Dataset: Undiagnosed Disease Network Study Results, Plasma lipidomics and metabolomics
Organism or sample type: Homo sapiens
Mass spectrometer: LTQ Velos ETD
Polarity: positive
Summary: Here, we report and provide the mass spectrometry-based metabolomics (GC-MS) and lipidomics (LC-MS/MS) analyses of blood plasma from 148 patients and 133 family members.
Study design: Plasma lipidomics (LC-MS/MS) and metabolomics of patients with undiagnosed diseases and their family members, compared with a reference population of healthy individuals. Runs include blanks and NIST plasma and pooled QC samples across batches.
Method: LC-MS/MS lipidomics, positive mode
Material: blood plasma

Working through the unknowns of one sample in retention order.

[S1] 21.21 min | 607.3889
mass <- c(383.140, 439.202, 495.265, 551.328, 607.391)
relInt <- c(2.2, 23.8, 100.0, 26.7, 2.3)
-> Likely formula C38H55O4P ([M+H]+, ion C38H56O4P+). Class: Organic phosphoric acids and derivatives.
Possible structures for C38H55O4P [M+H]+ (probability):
- CC(C)(C)c1ccc(OP(=O)(Oc2ccc(C(C)(C)C)cc2C(C)(C)C)Oc2ccc(C(C)(C)C)cc2C(C)(C)C)cc1 (in silico) (0.16)
- (2-tert-butylphenyl) bis(2,4-ditert-butylphenyl) phosphate, CC(C)(C)c1ccc(OP(=O)(Oc2ccccc2C(C)(C)C)Oc2ccc(C(C)(C)C)cc2C(C)(C)C)c(C(C)(C)C)c1 (0.04)
- other (0.80)
Annotated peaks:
- m/z 439.202 C26H32O4P+ loss of C12H24
- m/z 495.265 C30H40O4P+ loss of C8H16
- m/z 551.328 C34H48O4P+ loss of C4H8
- m/z 607.391 C38H56O4P+ precursor

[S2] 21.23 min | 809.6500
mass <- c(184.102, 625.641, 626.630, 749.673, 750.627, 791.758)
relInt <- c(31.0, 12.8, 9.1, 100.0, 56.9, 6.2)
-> Tentative composition C47H90N2O6P+. This scan alone may not settle the call.
Annotated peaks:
- m/z 750.627 C46H87O5P+•

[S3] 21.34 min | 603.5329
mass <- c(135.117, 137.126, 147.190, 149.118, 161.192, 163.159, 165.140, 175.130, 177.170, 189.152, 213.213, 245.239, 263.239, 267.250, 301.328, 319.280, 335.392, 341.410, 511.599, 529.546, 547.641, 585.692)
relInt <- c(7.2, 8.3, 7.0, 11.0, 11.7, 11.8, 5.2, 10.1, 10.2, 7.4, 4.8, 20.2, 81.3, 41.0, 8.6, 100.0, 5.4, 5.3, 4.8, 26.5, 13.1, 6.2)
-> Tentative composition C39H71O4+.

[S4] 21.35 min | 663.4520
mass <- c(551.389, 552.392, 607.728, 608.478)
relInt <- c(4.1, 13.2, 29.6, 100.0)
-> Ion formula C42H64O4P+; adduct and structure open. This scan alone may not settle the call.

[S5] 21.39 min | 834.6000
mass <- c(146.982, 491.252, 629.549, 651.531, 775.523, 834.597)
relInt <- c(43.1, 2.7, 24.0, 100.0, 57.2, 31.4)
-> Tentative composition C46H86NNaO8P+. Class: Glycerophospholipids.
Annotated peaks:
- m/z 146.982 C2H5NaO4P+
- m/z 775.523 C43H77NaO8P+ loss of C3H9N
- m/z 834.597 C46H86NNaO8P+ precursor

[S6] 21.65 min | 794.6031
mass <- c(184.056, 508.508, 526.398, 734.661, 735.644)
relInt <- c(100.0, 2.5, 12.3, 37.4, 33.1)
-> Tentative composition C46H85NO7P+. This scan alone may not settle the call. Some main peaks are unassigned, so the spectrum may be mixed.

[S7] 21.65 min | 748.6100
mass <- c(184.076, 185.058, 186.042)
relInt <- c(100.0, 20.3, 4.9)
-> Tentative composition C42H85NO7P+. What was isolated is the M+2 isotope of that ion.

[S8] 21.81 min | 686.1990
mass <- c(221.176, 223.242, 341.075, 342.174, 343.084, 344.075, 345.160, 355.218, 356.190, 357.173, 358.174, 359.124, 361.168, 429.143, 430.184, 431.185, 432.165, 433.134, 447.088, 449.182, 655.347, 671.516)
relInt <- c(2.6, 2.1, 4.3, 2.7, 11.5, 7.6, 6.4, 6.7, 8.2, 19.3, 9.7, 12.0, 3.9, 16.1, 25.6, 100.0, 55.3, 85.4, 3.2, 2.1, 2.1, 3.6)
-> Reads as siloxane background ion. This scan alone may not settle the call.
